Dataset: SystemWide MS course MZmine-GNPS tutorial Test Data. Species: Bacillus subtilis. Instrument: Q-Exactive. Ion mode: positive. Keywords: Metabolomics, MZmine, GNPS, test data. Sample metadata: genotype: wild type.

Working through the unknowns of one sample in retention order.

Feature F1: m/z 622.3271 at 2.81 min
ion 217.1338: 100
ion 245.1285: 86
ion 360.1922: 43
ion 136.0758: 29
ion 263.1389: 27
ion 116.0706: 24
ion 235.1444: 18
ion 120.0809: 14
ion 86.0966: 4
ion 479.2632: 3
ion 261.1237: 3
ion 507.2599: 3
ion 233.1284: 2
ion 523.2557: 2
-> Small ions: 136.0758 C8H10NO+, 120.0809 C8H10N+, 116.0706 C5H10NO2+. Formula candidates: C38H44N3O5+, score 0.23.

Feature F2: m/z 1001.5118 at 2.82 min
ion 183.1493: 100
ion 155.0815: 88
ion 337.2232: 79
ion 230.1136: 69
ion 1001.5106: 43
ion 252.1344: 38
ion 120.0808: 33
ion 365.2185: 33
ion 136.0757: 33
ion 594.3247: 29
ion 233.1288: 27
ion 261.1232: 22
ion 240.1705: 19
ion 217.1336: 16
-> Tentatively CCC(C)C(NC(=O)C1CCCN1C(=O)CNC(=O)C1CCCN1C(=O)C(Cc1ccccc1)NC(=O)C1CCCN1C(=O)C(N)Cc1ccc(O)cc1)C(=O)N1CCCC1C(=O)NC(CC(N)=O)C(=O)O or a related isomer (C50H68N10O12, [M+H]+). Estimated probability 0.52.
Structure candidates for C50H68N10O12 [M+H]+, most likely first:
CCC(C)C(NC(=O)C1CCCN1C(=O)CNC(=O)C1CCCN1C(=O)C(Cc1ccccc1)NC(=O)C1CCCN1C(=O)C(N)Cc1ccc(O)cc1)C(=O)N1CCCC1C(=O)NC(CC(N)=O)C(=O)O (0.39)
other (0.61)
Assigned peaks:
120.0808 C8H10N+
136.0757 C8H10NO+
155.0815 C7H11N2O2+
183.1493 C10H19N2O+
217.1336 C13H17N2O+
230.1136 C9H16N3O4+
233.1288 C13H17N2O2+
240.1705 C12H22N3O2+
252.1344 C12H18N3O3+
261.1232 C14H17N2O3+
1001.5106 C50H69N10O12+ precursor

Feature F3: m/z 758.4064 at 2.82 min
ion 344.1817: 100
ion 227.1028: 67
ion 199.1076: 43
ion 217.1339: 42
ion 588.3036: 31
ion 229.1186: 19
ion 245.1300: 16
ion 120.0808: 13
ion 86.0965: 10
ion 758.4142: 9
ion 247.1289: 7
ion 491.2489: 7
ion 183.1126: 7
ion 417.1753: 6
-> C37H56N7O10+; most likely C37H55N7O10 as [M+H]+. No structure assigned. Estimated probability 0.82.
Structure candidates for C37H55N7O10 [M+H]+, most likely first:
CC(NC(=O)C(N)C(C)C)C(=O)N1CCCC1C(=O)NC(Cc1ccccc1)C(=O)N1CCCC1C(=O)NC(CCC(=O)O)C(=O)NC(C(=O)O)C(C)C (in silico) (0.15)
other (0.85)
Assigned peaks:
86.0965 C5H12N+
120.0808 C8H10N+
183.1126 C9H15N2O2+
199.1076 C9H15N2O3+
217.1339 C13H17N2O+
227.1028 C10H15N2O4+
229.1186 C10H17N2O4+
247.1289 C10H19N2O5+
588.3036 C29H42N5O8+ loss of C8H14N2O2
758.4142 C37H56N7O10+ precursor

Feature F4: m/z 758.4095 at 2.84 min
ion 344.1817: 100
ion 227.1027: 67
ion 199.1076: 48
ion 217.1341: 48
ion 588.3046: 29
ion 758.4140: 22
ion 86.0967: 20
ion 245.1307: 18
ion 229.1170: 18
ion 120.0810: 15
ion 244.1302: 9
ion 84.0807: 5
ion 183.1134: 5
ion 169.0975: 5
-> C37H56N7O10+; most likely C37H55N7O10 as [M+H]+. No structure assigned. Estimated probability 0.81.
Structure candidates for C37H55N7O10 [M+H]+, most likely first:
CC(NC(=O)C(N)C(C)C)C(=O)N1CCCC1C(=O)NC(Cc1ccccc1)C(=O)N1CCCC1C(=O)NC(CCC(=O)O)C(=O)NC(C(=O)O)C(C)C (in silico) (0.15)
other (0.85)
Assigned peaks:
84.0807 C5H10N+
86.0967 C5H12N+
120.0810 C8H10N+
169.0975 C8H13N2O2+
183.1134 C9H15N2O2+
199.1076 C9H15N2O3+
217.1341 C13H17N2O+
227.1027 C10H15N2O4+
229.1170 C8H15N5O3+•
758.4140 C37H56N7O10+ precursor

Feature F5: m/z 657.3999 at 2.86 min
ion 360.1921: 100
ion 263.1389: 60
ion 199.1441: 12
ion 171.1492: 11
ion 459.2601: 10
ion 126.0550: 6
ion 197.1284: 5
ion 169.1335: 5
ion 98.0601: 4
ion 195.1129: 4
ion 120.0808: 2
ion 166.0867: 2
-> Likely CC(C)C(N)C(=O)NC(C(=O)NC(C(=O)N1CCCC1C(=O)N1CCCC1C(=O)NC(Cc1ccccc1)C(=O)O)C(C)C)C(C)C or a close isomer (C34H52N6O7, [M+H]+). Class: Polypeptides. Estimated probability 0.72.
Structure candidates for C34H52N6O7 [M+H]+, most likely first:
CC(C)C(N)C(=O)NC(C(=O)NC(C(=O)N1CCCC1C(=O)N1CCCC1C(=O)NC(Cc1ccccc1)C(=O)O)C(C)C)C(C)C (0.72)
other (0.28)
Assigned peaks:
98.0601 C5H8NO+
126.0550 C6H8NO2+
169.1335 C9H17N2O+
171.1492 C9H19N2O+
195.1129 C10H15N2O2+
197.1284 C10H17N2O2+
199.1441 C10H19N2O2+
263.1389 C14H19N2O3+
360.1921 C19H26N3O4+
459.2601 C24H35N4O5+ loss of C10H18N2O2

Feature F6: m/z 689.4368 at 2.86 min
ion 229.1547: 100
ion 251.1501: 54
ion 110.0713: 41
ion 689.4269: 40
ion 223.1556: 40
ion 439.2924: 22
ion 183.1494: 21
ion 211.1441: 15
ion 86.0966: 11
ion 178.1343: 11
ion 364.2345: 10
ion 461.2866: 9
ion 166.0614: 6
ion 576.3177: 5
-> Tentatively CC(C)CC(NC(=O)C1CCCN1C(=O)C(CC(C)C)NC(=O)C1CCCN1C(=O)C(CC(C)C)NC(=O)C(N)Cc1cnc[nH]1)C(=O)O or a related isomer (C34H56N8O7, [M+H]+). Estimated probability 0.51.
Structure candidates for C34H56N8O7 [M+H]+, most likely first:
CC(C)CC(NC(=O)C1CCCN1C(=O)C(CC(C)C)NC(=O)C1CCCN1C(=O)C(CC(C)C)NC(=O)C(N)Cc1cnc[nH]1)C(=O)O (0.31)
CC(C)CC(N)C(=O)NC(Cc1cnc[nH]1)C(=O)NC(CC(C)C)C(=O)N1CCCC1C(=O)NC(CC(C)C)C(=O)N1CCCC1C(=O)O (0.04)
other (0.65)
Assigned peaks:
86.0966 C5H12N+
110.0713 C5H8N3+
166.0614 C7H8N3O2+
178.1343 C10H16N3+
183.1494 C10H19N2O+
211.1441 C11H19N2O2+
223.1556 C11H19N4O+
229.1547 C11H21N2O3+
461.2866 C23H37N6O4+
689.4269 C34H57N8O7+ precursor

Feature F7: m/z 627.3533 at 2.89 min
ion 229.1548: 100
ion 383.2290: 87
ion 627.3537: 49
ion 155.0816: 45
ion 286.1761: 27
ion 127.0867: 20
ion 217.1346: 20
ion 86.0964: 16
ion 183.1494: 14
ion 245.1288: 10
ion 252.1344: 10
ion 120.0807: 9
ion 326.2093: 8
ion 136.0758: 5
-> Likely Isoleucine, L-prolyl-phenylalanyl-prolylglycyl-prolyl-, CCC(C)C(NC(=O)C1CCCN1C(=O)CNC(=O)C1CCCN1C(=O)C(Cc1ccccc1)NC(=O)C1CCCN1)C(=O)O or a close isomer (C32H46N6O7, [M+H]+). Class: Polypeptides. Estimated probability 0.72.
Structure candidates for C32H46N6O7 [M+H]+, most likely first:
Isoleucine, L-prolyl-phenylalanyl-prolylglycyl-prolyl-, CCC(C)C(NC(=O)C1CCCN1C(=O)CNC(=O)C1CCCN1C(=O)C(Cc1ccccc1)NC(=O)C1CCCN1)C(=O)O (0.72)
CC(C)CC(NC(=O)C1CCCN1C(=O)CNC(=O)C1CCCN1C(=O)C(Cc1ccccc1)NC(=O)C1CCCN1)C(=O)O (in silico) (0.03)
other (0.25)
Assigned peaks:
86.0964 C5H12N+
120.0807 C8H10N+
127.0867 C6H11N2O+
136.0758 C8H10NO+
155.0816 C7H11N2O2+
183.1494 C10H19N2O+
217.1346 C13H17N2O+
229.1548 C11H21N2O3+
245.1288 C14H17N2O2+
252.1344 C12H18N3O3+
286.1761 C13H24N3O4+
383.2290 C18H31N4O5+
627.3537 C32H47N6O7+ precursor

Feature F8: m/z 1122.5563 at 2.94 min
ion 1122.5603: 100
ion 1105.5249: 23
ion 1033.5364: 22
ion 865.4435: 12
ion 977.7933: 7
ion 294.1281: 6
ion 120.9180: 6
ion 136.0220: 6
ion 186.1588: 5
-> C55H77N11NaO13+; most likely C55H77N11O13 as [M+Na]+. No structure assigned. Class: Carboxylic acids and derivatives. This ion alone may not settle the call. Estimated probability 0.89.

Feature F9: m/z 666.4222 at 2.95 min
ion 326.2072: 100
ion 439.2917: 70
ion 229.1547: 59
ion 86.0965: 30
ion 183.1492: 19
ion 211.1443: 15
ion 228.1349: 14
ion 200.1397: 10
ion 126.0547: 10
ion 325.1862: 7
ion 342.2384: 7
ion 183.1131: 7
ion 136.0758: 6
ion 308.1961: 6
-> C32H56N7O8+; most likely C32H55N7O8 as [M+H]+. No structure assigned. Class: Polypeptides. Estimated probability 0.72.
Assigned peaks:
86.0965 C5H12N+
126.0547 C6H8NO2+
136.0758 C8H10NO+
183.1131 C9H15N2O2+
183.1492 C10H19N2O+
200.1397 C9H18N3O2+
211.1443 C11H19N2O2+
228.1349 C10H18N3O3+
229.1547 C11H21N2O3+
308.1961 C16H26N3O3+
326.2072 C16H28N3O4+
342.2384 C17H32N3O4+
439.2917 C22H39N4O5+

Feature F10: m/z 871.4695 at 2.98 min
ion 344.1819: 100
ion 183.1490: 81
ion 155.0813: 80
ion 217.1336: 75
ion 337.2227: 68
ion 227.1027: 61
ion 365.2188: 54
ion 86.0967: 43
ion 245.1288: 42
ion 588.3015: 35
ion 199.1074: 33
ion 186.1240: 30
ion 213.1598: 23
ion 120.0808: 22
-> Ion formula probably C46H63N8O9+. Estimated probability 0.58.
Assigned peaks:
86.0967 C5H12N+
120.0808 C8H10N+
155.0813 C7H11N2O2+
183.1490 C10H19N2O+
186.1240 C8H16N3O2+
199.1074 C9H15N2O3+
213.1598 C11H21N2O2+
217.1336 C13H17N2O+
227.1027 C10H15N2O4+
245.1288 C14H17N2O2+

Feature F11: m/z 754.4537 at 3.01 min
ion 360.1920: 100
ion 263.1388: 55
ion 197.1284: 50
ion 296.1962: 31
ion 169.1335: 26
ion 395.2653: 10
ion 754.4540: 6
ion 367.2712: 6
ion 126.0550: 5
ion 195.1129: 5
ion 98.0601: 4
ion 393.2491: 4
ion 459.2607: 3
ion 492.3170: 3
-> Ion formula probably C39H60N7O8+. Estimated probability 0.69.
Structure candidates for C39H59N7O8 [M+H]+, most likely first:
CC(C)C(NC(=O)C1CCCN1)C(=O)NC(C(=O)NC(C(=O)N1CCCC1C(=O)N1CCCC1C(=O)NC(Cc1ccccc1)C(=O)O)C(C)C)C(C)C (in silico) (0.07)
CC(C)C(N)C(=O)N1CCCC1C(=O)NC(C(=O)NC(C(=O)N1CCCC1C(=O)N1CCCC1C(=O)NC(Cc1ccccc1)C(=O)O)C(C)C)C(C)C (in silico) (0.03)
other (0.90)
Assigned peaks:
126.0550 C6H8NO2+
169.1335 C9H17N2O+
195.1129 C10H15N2O2+
197.1284 C10H17N2O2+
263.1388 C14H19N2O3+
296.1962 C15H26N3O3+
367.2712 C19H35N4O3+
754.4540 C39H60N7O8+ precursor

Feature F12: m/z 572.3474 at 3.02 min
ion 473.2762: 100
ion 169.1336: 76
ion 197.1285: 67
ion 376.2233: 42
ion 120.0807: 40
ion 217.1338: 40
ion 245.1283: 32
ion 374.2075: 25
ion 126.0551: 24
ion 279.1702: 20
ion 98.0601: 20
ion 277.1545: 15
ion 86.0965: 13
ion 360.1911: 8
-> Tentatively CC(C)CC(NC(=O)C(Cc1ccccc1)NC(=O)C1CCCN1C(=O)C1CCCN1C(=O)C(N)C(C)C)C(=O)O or a related isomer (C30H45N5O6, [M+H]+). Class: Polypeptides. Estimated probability 0.56.
Structure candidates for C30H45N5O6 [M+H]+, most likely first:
CC(C)CC(NC(=O)C(Cc1ccccc1)NC(=O)C1CCCN1C(=O)C1CCCN1C(=O)C(N)C(C)C)C(=O)O (0.56)
CCC(C)C(NC(=O)C(Cc1ccccc1)NC(=O)C1CCCN1C(=O)C1CCCN1C(=O)C(N)C(C)C)C(=O)O (in silico) (0.05)
other (0.39)
Assigned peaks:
86.0965 C5H12N+
98.0601 C5H8NO+
120.0807 C8H10N+
126.0551 C6H8NO2+
169.1336 C9H17N2O+
197.1285 C10H17N2O2+
217.1338 C13H17N2O+
245.1283 C14H17N2O2+
277.1545 C15H21N2O3+
279.1702 C15H23N2O3+
360.1911 C19H26N3O4+
374.2075 C20H28N3O4+ loss of C10H18N2O2
376.2233 C20H30N3O4+ loss of C10H16N2O2
473.2762 C25H37N4O5+ loss of C5H9NO

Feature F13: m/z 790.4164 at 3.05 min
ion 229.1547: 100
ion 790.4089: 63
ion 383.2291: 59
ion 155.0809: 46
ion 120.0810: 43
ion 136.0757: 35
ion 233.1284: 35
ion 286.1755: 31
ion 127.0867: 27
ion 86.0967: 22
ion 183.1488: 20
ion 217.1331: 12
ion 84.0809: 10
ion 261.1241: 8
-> Small ions: 136.0757 C8H10NO+, 127.0867 C6H11N2O+, 120.0810 C8H10N+, 86.0967 C5H12N+, 84.0809 C5H10N+.

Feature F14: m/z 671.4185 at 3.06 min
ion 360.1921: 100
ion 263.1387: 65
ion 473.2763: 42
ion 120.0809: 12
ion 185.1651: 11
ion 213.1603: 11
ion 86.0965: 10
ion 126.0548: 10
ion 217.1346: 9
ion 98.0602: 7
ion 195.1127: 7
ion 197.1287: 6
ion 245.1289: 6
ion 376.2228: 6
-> Small ions: 126.0548 C6H8NO2+, 120.0809 C8H10N+, 98.0602 C5H8NO+, 86.0965 C5H12N+.

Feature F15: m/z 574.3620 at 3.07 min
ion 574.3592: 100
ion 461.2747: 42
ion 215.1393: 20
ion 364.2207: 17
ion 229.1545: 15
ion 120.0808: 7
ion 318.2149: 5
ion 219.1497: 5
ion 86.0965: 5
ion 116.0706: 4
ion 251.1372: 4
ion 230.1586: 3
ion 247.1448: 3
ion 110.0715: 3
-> Small ions: 120.0808 C8H10N+, 116.0706 C5H10NO2+, 110.0715 C5H8N3+, 86.0965 C5H12N+.

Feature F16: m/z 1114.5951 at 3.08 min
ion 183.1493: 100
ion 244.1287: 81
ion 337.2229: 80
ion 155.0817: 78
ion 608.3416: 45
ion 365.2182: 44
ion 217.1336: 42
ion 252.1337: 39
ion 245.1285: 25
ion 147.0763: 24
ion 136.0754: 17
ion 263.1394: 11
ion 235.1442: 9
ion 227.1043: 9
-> Small ions: 155.0817 C7H11N2O2+, 147.0763 C5H11N2O3+.

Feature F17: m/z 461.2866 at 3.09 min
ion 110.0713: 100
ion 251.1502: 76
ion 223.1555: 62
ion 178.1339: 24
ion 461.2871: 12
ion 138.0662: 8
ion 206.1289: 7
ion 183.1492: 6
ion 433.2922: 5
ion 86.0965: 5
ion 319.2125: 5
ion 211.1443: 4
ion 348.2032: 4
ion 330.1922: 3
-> Small ions: 138.0662 C6H8N3O+, 110.0713 C5H8N3+. Formula candidates: C23H37N6O4+, score 0.17.

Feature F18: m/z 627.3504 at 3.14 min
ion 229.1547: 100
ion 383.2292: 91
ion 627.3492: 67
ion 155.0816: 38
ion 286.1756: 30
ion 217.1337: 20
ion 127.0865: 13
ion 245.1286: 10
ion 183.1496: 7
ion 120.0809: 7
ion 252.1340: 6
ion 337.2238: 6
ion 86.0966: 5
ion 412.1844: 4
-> Likely Isoleucine, L-prolyl-phenylalanyl-prolylglycyl-prolyl-, CCC(C)C(NC(=O)C1CCCN1C(=O)CNC(=O)C1CCCN1C(=O)C(Cc1ccccc1)NC(=O)C1CCCN1)C(=O)O or a close isomer (C32H46N6O7, [M+H]+). Estimated probability 0.72.
Structure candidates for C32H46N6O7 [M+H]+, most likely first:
Isoleucine, L-prolyl-phenylalanyl-prolylglycyl-prolyl-, CCC(C)C(NC(=O)C1CCCN1C(=O)CNC(=O)C1CCCN1C(=O)C(Cc1ccccc1)NC(=O)C1CCCN1)C(=O)O (0.72)
CC(C)CC(NC(=O)C1CCCN1C(=O)CNC(=O)C1CCCN1C(=O)C(Cc1ccccc1)NC(=O)C1CCCN1)C(=O)O (in silico) (0.03)
other (0.25)
Assigned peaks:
86.0966 C5H12N+
120.0809 C8H10N+
127.0865 C6H11N2O+
155.0816 C7H11N2O2+
183.1496 C10H19N2O+
217.1337 C13H17N2O+
229.1547 C11H21N2O3+
245.1286 C14H17N2O2+
252.1340 C12H18N3O3+
286.1756 C13H24N3O4+
337.2238 C17H29N4O3+
383.2292 C18H31N4O5+
627.3492 C32H47N6O7+ precursor

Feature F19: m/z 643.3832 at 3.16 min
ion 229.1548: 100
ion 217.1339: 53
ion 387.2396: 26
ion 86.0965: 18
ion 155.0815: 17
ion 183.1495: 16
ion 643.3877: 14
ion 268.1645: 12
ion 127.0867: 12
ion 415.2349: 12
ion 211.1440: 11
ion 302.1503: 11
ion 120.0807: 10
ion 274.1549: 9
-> Tentatively CCC(C)C(NC(=O)C1CCCN1C(=O)C(Cc1ccccc1)NC(=O)C1CCCN1C(=O)CN)C(=O)NC(CC(C)C)C(=O)O or a related isomer (C33H50N6O7, [M+H]+). Class: Polypeptides. Estimated probability 0.51.
Assigned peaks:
86.0965 C5H12N+
120.0807 C8H10N+
127.0867 C6H11N2O+
155.0815 C7H11N2O2+
183.1495 C10H19N2O+
211.1440 C11H19N2O2+
217.1339 C13H17N2O+
229.1548 C11H21N2O3+
268.1645 C11H20N6O2+•
274.1549 C15H20N3O2+
302.1503 C16H20N3O3+
387.2396 C21H31N4O3+
415.2349 C22H31N4O4+
643.3877 C33H51N6O7+ precursor

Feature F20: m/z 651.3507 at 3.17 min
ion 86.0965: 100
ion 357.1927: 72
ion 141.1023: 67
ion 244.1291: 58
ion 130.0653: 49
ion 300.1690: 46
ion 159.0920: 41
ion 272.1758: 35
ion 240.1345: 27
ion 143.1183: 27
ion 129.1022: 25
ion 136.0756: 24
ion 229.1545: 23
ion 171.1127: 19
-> C34H47N6O7+; most likely C34H46N6O7 as [M+H]+. No structure assigned. Class: Polypeptides. Estimated probability 0.73.
Structure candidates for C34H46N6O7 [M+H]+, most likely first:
CCC(C)C(N)C(=O)NC(Cc1c[nH]c2ccccc12)C(=O)NCC(=O)NC(CC(C)C)C(=O)NC(Cc1ccc(O)cc1)C(=O)O (in silico) (0.08)
CCC(C)C(N)C(=O)NC(Cc1c[nH]c2ccccc12)C(=O)NCC(=O)NC(C(=O)NC(Cc1ccc(O)cc1)C(=O)O)C(C)CC (in silico) (0.07)
other (0.85)
Assigned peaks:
86.0965 C5H12N+
129.1022 C6H13N2O+
130.0653 C9H8N+
136.0756 C8H10NO+
141.1023 C7H13N2O+
143.1183 C7H15N2O+
159.0920 C10H11N2+
171.1127 C8H15N2O2+
229.1545 C11H21N2O3+
240.1345 C11H18N3O3+
244.1291 C10H18N3O4+
272.1758 C16H22N3O+
357.1927 C19H25N4O3+

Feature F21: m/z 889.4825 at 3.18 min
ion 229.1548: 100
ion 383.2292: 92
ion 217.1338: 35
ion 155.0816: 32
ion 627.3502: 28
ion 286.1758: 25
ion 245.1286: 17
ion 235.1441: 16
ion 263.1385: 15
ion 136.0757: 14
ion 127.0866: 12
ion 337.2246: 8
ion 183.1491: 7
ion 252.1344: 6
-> Tentatively CCC(C)C(NC(=O)C1CCCN1C(=O)CNC(=O)C1CCCN1C(=O)C(Cc1ccccc1)NC(=O)C1CCCN1C(=O)C(Cc1ccc(O)cc1)NC(=O)C(N)C(C)C)C(=O)O or a related isomer (C46H64N8O10, [M+H]+). Class: Carboxylic acids and derivatives. Estimated probability 0.51.
Structure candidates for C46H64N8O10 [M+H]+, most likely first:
CCC(C)C(NC(=O)C1CCCN1C(=O)CNC(=O)C1CCCN1C(=O)C(Cc1ccccc1)NC(=O)C1CCCN1C(=O)C(Cc1ccc(O)cc1)NC(=O)C(N)C(C)C)C(=O)O (0.37)
CCC(C)C(NC(=O)C1CCCN1C(=O)CNC(=O)C1CCCN1C(=O)C(Cc1ccccc1)NC(=O)C1CCCN1C(=O)C(NC(=O)C(N)Cc1ccc(O)cc1)C(C)C)C(=O)O (in silico) (0.03)
other (0.60)
Assigned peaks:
127.0866 C6H11N2O+
136.0757 C8H10NO+
155.0816 C7H11N2O2+
183.1491 C10H19N2O+
217.1338 C13H17N2O+
229.1548 C11H21N2O3+
235.1441 C13H19N2O2+
245.1286 C14H17N2O2+
252.1344 C12H18N3O3+
263.1385 C14H19N2O3+
286.1758 C13H24N3O4+
337.2246 C17H29N4O3+
627.3502 C32H47N6O7+

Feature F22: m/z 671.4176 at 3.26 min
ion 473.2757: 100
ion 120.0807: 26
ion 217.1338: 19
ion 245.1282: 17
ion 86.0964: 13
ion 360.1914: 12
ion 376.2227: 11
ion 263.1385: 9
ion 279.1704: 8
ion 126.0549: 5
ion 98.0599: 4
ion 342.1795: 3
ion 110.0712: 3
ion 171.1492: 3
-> Small ions: 120.0807 C8H10N+, 86.0964 C5H12N+.

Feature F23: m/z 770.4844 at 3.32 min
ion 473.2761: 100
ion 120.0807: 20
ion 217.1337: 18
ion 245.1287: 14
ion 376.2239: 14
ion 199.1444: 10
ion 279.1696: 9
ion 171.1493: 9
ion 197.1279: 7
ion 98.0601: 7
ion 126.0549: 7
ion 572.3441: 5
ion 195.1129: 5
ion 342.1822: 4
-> C40H64N7O8+; most likely C40H63N7O8 as [M+H]+. No structure assigned. Estimated probability 0.75.
Structure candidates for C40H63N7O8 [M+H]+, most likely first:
CC(C)CC(NC(=O)C(Cc1ccccc1)NC(=O)C1CCCN1C(=O)C1CCCN1C(=O)C(NC(=O)C(NC(=O)C(N)C(C)C)C(C)C)C(C)C)C(=O)O (in silico) (0.14)
other (0.86)
Assigned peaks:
98.0601 C5H8NO+
120.0807 C8H10N+
126.0549 C6H8NO2+
171.1493 C9H19N2O+
195.1129 C10H15N2O2+
197.1279 C10H17N2O2+
199.1444 C10H19N2O2+
217.1337 C13H17N2O+
245.1287 C14H17N2O2+
279.1696 C15H23N2O3+
342.1822 C19H24N3O3+
473.2761 C25H37N4O5+
572.3441 C30H46N5O6+ loss of C10H18N2O2

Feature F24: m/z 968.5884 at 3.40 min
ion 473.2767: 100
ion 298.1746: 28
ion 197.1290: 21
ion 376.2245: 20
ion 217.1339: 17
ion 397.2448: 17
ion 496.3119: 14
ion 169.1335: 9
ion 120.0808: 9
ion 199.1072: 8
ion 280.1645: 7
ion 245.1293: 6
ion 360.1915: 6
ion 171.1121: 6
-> Small ions: 169.1335 C9H17N2O+, 120.0808 C8H10N+.

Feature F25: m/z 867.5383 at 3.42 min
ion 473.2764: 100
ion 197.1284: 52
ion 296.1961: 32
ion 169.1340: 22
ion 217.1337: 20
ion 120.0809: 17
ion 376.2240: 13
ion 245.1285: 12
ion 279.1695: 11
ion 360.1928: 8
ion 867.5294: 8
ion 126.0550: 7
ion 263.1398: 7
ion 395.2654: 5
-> Ion formula probably C45H71N8O9+. Estimated probability 0.66.
Assigned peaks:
120.0809 C8H10N+
126.0550 C6H8NO2+
169.1340 C9H17N2O+
197.1284 C10H17N2O2+
217.1337 C13H17N2O+
245.1285 C14H17N2O2+
263.1398 C14H19N2O3+
279.1695 C15H23N2O3+
296.1961 C15H26N3O3+
867.5294 C45H71N8O9+ precursor

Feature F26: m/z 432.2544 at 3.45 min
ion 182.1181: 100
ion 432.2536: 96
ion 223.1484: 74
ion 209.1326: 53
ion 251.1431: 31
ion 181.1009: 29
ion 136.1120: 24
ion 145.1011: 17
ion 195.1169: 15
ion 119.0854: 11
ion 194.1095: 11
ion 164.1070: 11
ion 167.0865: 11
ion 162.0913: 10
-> Ion formula probably C28H34NO3+. This ion alone may not settle the call. Estimated probability 0.75.
Assigned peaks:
119.0854 C9H11+
136.1120 C9H14N+
145.1011 C11H13+
162.0913 C10H12NO+
164.1070 C10H14NO+
167.0865 C13H11+
181.1009 C14H13+
182.1181 C10H16NO2+
194.1095 C15H14+•
195.1169 C15H15+
209.1326 C16H17+
223.1484 C17H19+
251.1431 C18H19O+ loss of C10H15NO2
432.2536 C28H34NO3+ precursor

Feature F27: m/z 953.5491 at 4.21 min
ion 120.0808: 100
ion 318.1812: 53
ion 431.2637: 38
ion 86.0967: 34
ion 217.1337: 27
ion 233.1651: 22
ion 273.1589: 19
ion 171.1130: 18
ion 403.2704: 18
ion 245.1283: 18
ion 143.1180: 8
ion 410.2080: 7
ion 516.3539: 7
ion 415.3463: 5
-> Small ions: 171.1130 C8H15N2O2+, 143.1180 C7H15N2O+, 120.0808 C8H10N+, 86.0967 C5H12N+.

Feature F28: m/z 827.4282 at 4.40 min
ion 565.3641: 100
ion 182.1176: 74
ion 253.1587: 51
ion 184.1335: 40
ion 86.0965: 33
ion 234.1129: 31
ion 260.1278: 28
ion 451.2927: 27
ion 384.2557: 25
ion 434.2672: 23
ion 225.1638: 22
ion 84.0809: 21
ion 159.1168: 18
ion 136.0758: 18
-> Small ions: 159.1168 C12H15+, 136.0758 C8H10NO+, 86.0965 C5H12N+, 84.0809 C5H10N+.

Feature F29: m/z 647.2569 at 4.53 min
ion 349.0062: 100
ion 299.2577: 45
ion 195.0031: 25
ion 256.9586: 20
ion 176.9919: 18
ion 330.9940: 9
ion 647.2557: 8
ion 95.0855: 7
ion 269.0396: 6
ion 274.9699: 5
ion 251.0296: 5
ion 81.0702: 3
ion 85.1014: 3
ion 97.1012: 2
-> C24H50NaO14P2+; most likely C24H50O14P2 as [M+Na]+. No structure assigned. Estimated probability 0.80.
Structure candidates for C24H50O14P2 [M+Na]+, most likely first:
CCC(C)CCCCCCCCCCC(=O)OCC(O)COP(=O)(O)OCC(O)COP(=O)(O)OCC(O)CO (in silico) (0.14)
CCCCCCCCCCCCCCC(=O)OCC(O)COP(=O)(O)OCC(O)COP(=O)(O)OCC(O)CO (in silico) (0.04)
other (0.82)
Assigned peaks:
95.0855 C7H11+
176.9919 C3H7NaO5P+
195.0031 C3H9NaO6P+
251.0296 C6H13NaO7P+
256.9586 C3H8NaO8P2+
274.9699 C3H10NaO9P2+
299.2577 C18H35O3+
647.2557 C24H50NaO14P2+ precursor
